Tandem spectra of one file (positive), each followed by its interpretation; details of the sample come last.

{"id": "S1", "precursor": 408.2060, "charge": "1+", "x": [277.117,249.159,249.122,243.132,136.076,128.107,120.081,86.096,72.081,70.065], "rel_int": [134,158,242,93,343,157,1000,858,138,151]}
Low-mass fragments fit 120.081 C8H10N+, 86.096 C5H12N+, 72.081 C4H10N+, 70.065 C4H8N+. Commonly read as 120.081 (phenylalanine immonium), 86.096 (leucine or isoleucine immonium), 70.065 (proline immonium), though other structures fit. Formula: undetermined. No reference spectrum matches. Retention time: 2.7 min.

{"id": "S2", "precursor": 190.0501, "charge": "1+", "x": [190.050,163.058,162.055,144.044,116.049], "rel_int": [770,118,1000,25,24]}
Likely Kynurenic acid, O=C(O)c1cc(=O)c2ccccc2[nH]1 (C10H7NO3, [M+H]+). Class: Quinolines and derivatives. Retention time: 2.7 min.
Ranked candidates for C10H7NO3 [M+H]+: Kynurenic acid, O=C(O)c1cc(=O)c2ccccc2[nH]1, p=0.79 | 8-hydroxy-2-quinolinecarboxylic acid, O=C(O)c1ccc2cccc(O)c2n1, p=0.05 | other, p=0.16
Fragment ions: m/z 162.055 C9H8NO2+ loss of CO | m/z 190.050 precursor

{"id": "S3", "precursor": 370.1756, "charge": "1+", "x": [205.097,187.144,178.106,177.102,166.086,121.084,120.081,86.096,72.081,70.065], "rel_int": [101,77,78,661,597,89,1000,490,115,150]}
Tentatively Gly-Phe-Phe, NCC(=O)NC(Cc1ccccc1)C(=O)NC(Cc1ccccc1)C(=O)O or a related isomer (C20H23N3O4, [M+H]+). Class: Carboxylic acids and derivatives. Retention time: 2.7 min.
Ranked candidates for C20H23N3O4 [M+H]+: Gly-Phe-Phe, NCC(=O)NC(Cc1ccccc1)C(=O)NC(Cc1ccccc1)C(=O)O, p=0.66 | Phe-Gly-Phe, NC(Cc1ccccc1)C(=O)NCC(=O)NC(Cc1ccccc1)C(=O)O, p=0.05 | other, p=0.29
Fragment ions: m/z 70.065 C4H8N+ | m/z 72.081 C4H10N+ | m/z 86.096 C5H12N+ | m/z 120.081 C8H10N+ | m/z 166.086 C9H12NO2+ | m/z 177.102 C10H13N2O+ | m/z 205.097 C11H13N2O2+

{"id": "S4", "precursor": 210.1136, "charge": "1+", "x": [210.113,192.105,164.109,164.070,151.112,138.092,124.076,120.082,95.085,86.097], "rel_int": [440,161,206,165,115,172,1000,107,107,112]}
Ion C11H16NO3+, likely [M+H]+ of C11H15NO3; structure open. Retention time: 2.7 min.
Fragment ions: m/z 86.097 C5H12N+ | m/z 95.085 C7H11+ | m/z 124.076 C7H10NO+ loss of C4H6O2 | m/z 138.092 C8H12NO+ loss of C3H4O2 | m/z 151.112 C10H15O+ loss of CHNO2 | m/z 164.070 C9H10NO2+ loss of C2H6O | m/z 210.113 precursor

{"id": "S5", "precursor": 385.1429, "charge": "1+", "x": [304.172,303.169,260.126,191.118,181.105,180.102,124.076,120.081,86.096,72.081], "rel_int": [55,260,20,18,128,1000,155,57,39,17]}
Low-mass fragments fit 120.081 C8H10N+. Tentative formulas, best first: C17H25N2O6S+ (score 0.28, explains 91%). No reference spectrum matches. Retention time: 2.8 min.

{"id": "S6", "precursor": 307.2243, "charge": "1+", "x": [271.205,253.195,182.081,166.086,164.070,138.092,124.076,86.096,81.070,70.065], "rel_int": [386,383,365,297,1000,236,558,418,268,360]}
Precursor loses 2 H2O to 271.205. Low-mass fragments fit 86.096 C5H12N+, 81.070 C6H9+, 70.065 C4H8N+. Commonly read as 86.096 (leucine or isoleucine immonium), 70.065 (proline immonium), though other structures fit. Formula: undetermined. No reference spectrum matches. Retention time: 2.8 min.

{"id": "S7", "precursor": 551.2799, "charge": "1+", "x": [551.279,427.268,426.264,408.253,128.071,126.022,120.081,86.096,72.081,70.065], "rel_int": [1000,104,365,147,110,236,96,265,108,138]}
Low-mass fragments fit 120.081 C8H10N+, 86.096 C5H12N+, 72.081 C4H10N+, 70.065 C4H8N+. Commonly read as 120.081 (phenylalanine immonium), 86.096 (leucine or isoleucine immonium), 70.065 (proline immonium), though other structures fit. Formula: undetermined. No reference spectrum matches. Retention time: 2.8 min.

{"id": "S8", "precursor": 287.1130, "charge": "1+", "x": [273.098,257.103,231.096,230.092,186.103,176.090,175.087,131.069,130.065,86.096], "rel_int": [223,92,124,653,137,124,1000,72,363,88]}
Best ion formula, uncertain: C14H15N4O3+. Retention time: 2.8 min.
Fragment ions: m/z 130.065 C9H8N+ | m/z 175.087 C10H11N2O+ | m/z 186.103 C11H12N3+ | m/z 230.092 C12H12N3O2+ loss of C2H3NO | m/z 257.103 C13H13N4O2+ loss of CH2O | m/z 273.098 C13H13N4O3+ loss of CH2

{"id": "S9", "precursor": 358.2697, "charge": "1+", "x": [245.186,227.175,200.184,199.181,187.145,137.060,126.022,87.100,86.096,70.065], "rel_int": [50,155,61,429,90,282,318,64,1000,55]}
Ion C18H36N3O4+, likely [M+H]+ of C18H35N3O4; structure open. Retention time: 2.8 min.
Ranked candidates for C18H35N3O4 [M+H]+: Leu-leu-leu, CC(C)CC(N)C(=O)NC(CC(C)C)C(=O)NC(CC(C)C)C(=O)O, p=0.15 | Ile-Ile-Ile, CCC(C)C(N)C(=O)NC(C(=O)NC(C(=O)O)C(C)CC)C(C)CC, p=0.04 | other, p=0.81
Fragment ions: m/z 70.065 C4H8N+ | m/z 86.096 C5H12N+ | m/z 137.060 C8H9O2+ | m/z 187.145 C9H19N2O2+ | m/z 199.181 C11H23N2O+ | m/z 227.175 C12H23N2O2+ | m/z 245.186 C12H25N2O3+

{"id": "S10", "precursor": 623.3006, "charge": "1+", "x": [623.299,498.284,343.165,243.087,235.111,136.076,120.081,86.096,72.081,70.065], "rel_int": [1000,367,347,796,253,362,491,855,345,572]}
Low-mass fragments fit 120.081 C8H10N+, 86.096 C5H12N+, 72.081 C4H10N+, 70.065 C4H8N+. Commonly read as 120.081 (phenylalanine immonium), 86.096 (leucine or isoleucine immonium), 70.065 (proline immonium), though other structures fit. Formula: undetermined. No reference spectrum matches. Retention time: 2.8 min.

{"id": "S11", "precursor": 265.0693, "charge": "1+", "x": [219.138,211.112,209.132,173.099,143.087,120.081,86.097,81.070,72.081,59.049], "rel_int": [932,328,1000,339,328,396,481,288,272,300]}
Low-mass fragments fit 86.097 C5H12N+, 81.070 C6H9+, 72.081 C4H10N+, 59.049 C3H7O+. Commonly read as 86.097 (leucine or isoleucine immonium), though other structures fit. Formula: undetermined. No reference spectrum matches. Retention time: 2.8 min.

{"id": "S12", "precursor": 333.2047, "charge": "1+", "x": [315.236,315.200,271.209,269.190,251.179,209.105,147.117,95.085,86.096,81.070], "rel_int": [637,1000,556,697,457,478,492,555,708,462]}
Precursor loses CH2O2 + H2O to 269.190. Low-mass fragments fit 147.117 C11H15+, 95.085 C7H11+, 86.096 C5H12N+, 81.070 C6H9+. Commonly read as 86.096 (leucine or isoleucine immonium), though other structures fit. Formula: undetermined. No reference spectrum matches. Retention time: 2.8 min.

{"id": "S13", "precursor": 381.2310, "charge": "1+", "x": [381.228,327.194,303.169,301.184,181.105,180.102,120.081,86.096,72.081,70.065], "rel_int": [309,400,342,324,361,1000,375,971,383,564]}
Low-mass fragments fit 120.081 C8H10N+, 86.096 C5H12N+, 72.081 C4H10N+, 70.065 C4H8N+. Commonly read as 120.081 (phenylalanine immonium), 86.096 (leucine or isoleucine immonium), 70.065 (proline immonium), though other structures fit. Formula: undetermined. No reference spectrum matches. Retention time: 2.8 min.

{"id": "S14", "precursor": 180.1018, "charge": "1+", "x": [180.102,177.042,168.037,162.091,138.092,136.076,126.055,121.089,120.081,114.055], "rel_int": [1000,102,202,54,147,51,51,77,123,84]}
Ion formula C10H14NO2+; adduct and structure open. Retention time: 2.8 min.
Fragment ions: m/z 114.055 C5H8NO2+ loss of C5H6 | m/z 120.081 C8H10N+ loss of C2H4O2 | m/z 121.089 C8H11N+• | m/z 126.055 C6H8NO2+ loss of C4H6 | m/z 136.076 C8H10NO+ loss of C2H4O | m/z 138.092 C8H12NO+ loss of C2H2O | m/z 162.091 C10H12NO+ loss of H2O | m/z 180.102 precursor

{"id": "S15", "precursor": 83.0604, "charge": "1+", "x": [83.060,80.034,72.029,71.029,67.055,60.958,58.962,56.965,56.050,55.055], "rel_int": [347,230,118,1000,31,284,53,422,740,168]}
Ion formula C4H7N2+; adduct and structure open. This scan alone may not settle the call. Some main peaks are unassigned, so the spectrum may be mixed. Retention time: 2.8 min.

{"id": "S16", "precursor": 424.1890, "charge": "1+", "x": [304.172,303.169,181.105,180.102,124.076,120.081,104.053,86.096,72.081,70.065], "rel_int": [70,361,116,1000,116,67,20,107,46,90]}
Low-mass fragments fit 120.081 C8H10N+, 86.096 C5H12N+, 70.065 C4H8N+. Tentative formulas, best first: C20H30N3O5S+ (score 0.16, explains 100%). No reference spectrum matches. Retention time: 2.8 min.

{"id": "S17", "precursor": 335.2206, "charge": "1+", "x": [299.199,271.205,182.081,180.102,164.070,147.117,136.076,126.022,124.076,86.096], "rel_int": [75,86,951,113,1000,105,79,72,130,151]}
Low-mass fragments fit 147.117 C11H15+, 86.096 C5H12N+. Commonly read as 86.096 (leucine or isoleucine immonium), though other structures fit. Formula: undetermined. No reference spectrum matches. Retention time: 2.8 min.

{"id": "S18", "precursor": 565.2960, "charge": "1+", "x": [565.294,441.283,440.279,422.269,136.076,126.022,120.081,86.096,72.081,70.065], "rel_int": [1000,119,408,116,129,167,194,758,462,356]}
Low-mass fragments fit 120.081 C8H10N+, 86.096 C5H12N+, 72.081 C4H10N+, 70.065 C4H8N+. Commonly read as 120.081 (phenylalanine immonium), 86.096 (leucine or isoleucine immonium), 70.065 (proline immonium), though other structures fit. Tentative formulas, best first: C25H45N2O12+ (score 0.29, explains 93%). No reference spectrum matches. Retention time: 2.8 min.

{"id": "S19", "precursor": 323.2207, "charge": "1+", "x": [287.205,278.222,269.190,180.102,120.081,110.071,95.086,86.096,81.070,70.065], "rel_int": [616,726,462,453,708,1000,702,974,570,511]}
Precursor loses 3 H2O to 269.190. Low-mass fragments fit 120.081 C8H10N+, 95.086 C7H11+, 86.096 C5H12N+, 81.070 C6H9+, 70.065 C4H8N+. Commonly read as 120.081 (phenylalanine immonium), 86.096 (leucine or isoleucine immonium), 70.065 (proline immonium), though other structures fit. Formula: undetermined. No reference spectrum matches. Retention time: 2.9 min.

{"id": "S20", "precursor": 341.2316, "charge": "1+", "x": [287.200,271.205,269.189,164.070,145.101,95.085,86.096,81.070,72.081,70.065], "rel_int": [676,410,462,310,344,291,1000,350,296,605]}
Precursor loses 3 H2O to 287.200. Low-mass fragments fit 145.101 C11H13+, 95.085 C7H11+, 86.096 C5H12N+, 81.070 C6H9+, 72.081 C4H10N+, 70.065 C4H8N+. Commonly read as 86.096 (leucine or isoleucine immonium), 70.065 (proline immonium), though other structures fit. Formula: undetermined. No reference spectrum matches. Retention time: 2.9 min.

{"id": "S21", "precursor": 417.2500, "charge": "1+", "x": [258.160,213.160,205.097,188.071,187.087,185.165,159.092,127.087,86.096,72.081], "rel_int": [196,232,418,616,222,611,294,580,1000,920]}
Tentatively CC(C)CC(NC(=O)C(N)C(C)C)C(=O)NC(Cc1c[nH]c2ccccc12)C(=O)O or a related isomer (C22H32N4O4, [M+H]+). Class: Polypeptides. Retention time: 2.9 min.
Ranked candidates for C22H32N4O4 [M+H]+: CC(C)CC(NC(=O)C(N)C(C)C)C(=O)NC(Cc1c[nH]c2ccccc12)C(=O)O, p=0.14 | CCC(C)C(NC(=O)C(N)C(C)C)C(=O)NC(Cc1c[nH]c2ccccc12)C(=O)O, p=0.05 | other, p=0.81
Fragment ions: m/z 72.081 C4H10N+ | m/z 86.096 C5H12N+ | m/z 127.087 C6H11N2O+ | m/z 159.092 C10H11N2+ | m/z 185.165 C10H21N2O+ | m/z 187.087 C11H11N2O+ | m/z 188.071 C11H10NO2+ | m/z 205.097 C11H13N2O2+ | m/z 213.160 C11H21N2O2+ | m/z 258.160 C15H20N3O+

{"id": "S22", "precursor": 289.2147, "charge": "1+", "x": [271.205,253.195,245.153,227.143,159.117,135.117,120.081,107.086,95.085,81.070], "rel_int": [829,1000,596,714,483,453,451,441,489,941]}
Precursor loses H2O to 271.205, 2 H2O to 253.195. Low-mass fragments fit 159.117 C12H15+, 135.117 C10H15+, 107.086 C8H11+, 95.085 C7H11+, 81.070 C6H9+. Formula: undetermined. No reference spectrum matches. Retention time: 2.9 min.

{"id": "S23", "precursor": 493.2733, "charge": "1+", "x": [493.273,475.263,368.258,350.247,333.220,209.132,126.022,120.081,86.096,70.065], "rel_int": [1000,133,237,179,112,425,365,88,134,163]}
Precursor loses H2O to 475.263. Low-mass fragments fit 120.081 C8H10N+, 86.096 C5H12N+, 70.065 C4H8N+. Commonly read as 120.081 (phenylalanine immonium), 86.096 (leucine or isoleucine immonium), 70.065 (proline immonium), though other structures fit. Tentative formulas, best first: C26H41N2O5S+ (score 0.43, explains 96%). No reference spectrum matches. Retention time: 2.9 min.

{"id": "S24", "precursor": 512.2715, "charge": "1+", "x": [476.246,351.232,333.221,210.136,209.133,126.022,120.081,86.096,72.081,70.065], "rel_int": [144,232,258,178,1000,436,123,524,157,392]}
Best ion formula, uncertain: C26H42NO7S+. Class: Steroids and steroid derivatives. Retention time: 2.9 min.
Fragment ions: m/z 70.065 C4H8N+ | m/z 72.081 C4H10N+ | m/z 86.096 C5H12N+ | m/z 120.081 C8H10N+ | m/z 126.022 C2H8NO3S+ | m/z 209.133 C16H17+ | m/z 333.221 C24H29O+ | m/z 351.232 C24H31O2+ | m/z 476.246 C26H38NO5S+ loss of 2 H2O

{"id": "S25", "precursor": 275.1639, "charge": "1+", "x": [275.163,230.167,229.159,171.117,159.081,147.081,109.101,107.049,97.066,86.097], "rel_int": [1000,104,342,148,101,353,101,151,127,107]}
Precursor loses CH2O2 to 229.159. Low-mass fragments fit 171.117 C13H15+, 109.101 C8H13+, 97.066 C6H9O+, 86.097 C5H12N+. Commonly read as 86.097 (leucine or isoleucine immonium), though other structures fit. Formula: undetermined. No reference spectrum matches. Retention time: 2.9 min.

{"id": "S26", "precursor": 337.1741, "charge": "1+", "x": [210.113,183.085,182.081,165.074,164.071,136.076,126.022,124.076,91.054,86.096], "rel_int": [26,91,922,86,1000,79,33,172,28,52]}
Ion C17H25N2O5+, likely [M+H]+ of C17H24N2O5; structure open. This scan alone may not settle the call. Retention time: 2.9 min.
Fragment ions: m/z 86.096 C5H12N+ | m/z 124.076 C7H10NO+ | m/z 136.076 C8H10NO+ | m/z 164.071 C9H10NO2+ | m/z 182.081 C9H12NO3+

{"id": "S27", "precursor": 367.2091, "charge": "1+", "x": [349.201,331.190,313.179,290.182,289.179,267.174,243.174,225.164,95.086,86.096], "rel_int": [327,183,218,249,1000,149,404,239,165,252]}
Precursor loses H2O to 349.201, 2 H2O to 331.190, 3 H2O to 313.179. Low-mass fragments fit 95.086 C7H11+, 86.096 C5H12N+. Commonly read as 86.096 (leucine or isoleucine immonium), though other structures fit. Formula: undetermined. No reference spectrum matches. Retention time: 2.9 min.

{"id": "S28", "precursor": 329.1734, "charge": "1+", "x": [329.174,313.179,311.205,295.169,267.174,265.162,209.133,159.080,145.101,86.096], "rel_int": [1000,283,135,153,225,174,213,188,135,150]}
Low-mass fragments fit 145.101 C11H13+, 86.096 C5H12N+. Commonly read as 86.096 (leucine or isoleucine immonium), though other structures fit. Formula: undetermined. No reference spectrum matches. Retention time: 2.9 min.

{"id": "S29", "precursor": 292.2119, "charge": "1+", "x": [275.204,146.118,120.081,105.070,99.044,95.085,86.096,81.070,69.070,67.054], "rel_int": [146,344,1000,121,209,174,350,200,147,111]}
Best ion formula, uncertain: C14H30NO5+. This ion alone may not settle the call. Retention time: 2.9 min.
Fragment ions: m/z 67.054 C5H7+ | m/z 69.070 C5H9+ | m/z 81.070 C6H9+ | m/z 86.096 C5H12N+ | m/z 95.085 C7H11+ | m/z 99.044 C5H7O2+ | m/z 105.070 C8H9+ | m/z 120.081 C8H10N+ | m/z 146.118 C7H16NO2+

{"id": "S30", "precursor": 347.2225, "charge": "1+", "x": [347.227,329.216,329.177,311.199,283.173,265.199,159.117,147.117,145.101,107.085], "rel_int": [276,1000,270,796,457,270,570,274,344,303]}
Ion C21H31O4+, likely [M+H]+ of C21H30O4; structure open. Retention time: 2.9 min.
Fragment ions: m/z 107.085 C8H11+ | m/z 145.101 C11H13+ | m/z 147.117 C11H15+ | m/z 159.117 C12H15+ | m/z 311.199 C21H27O2+ loss of 2 H2O

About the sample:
Source: Mus musculus
MS platform: Q-Exactive
Preparation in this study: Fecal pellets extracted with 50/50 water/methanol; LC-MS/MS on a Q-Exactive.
Run details: cage: 6; medium: high-fat diet; material: feces; genotype: LDLR knockout; extract: 50/50 water/methanol; dose: 6 weeks; setting: In chamber; latitude and longitude as deposited: 32.84 N, 117.26 W; treatment: intermittent hypoxia (IHH); time: collection 5
Dataset: Mouse Fecal Metabolites
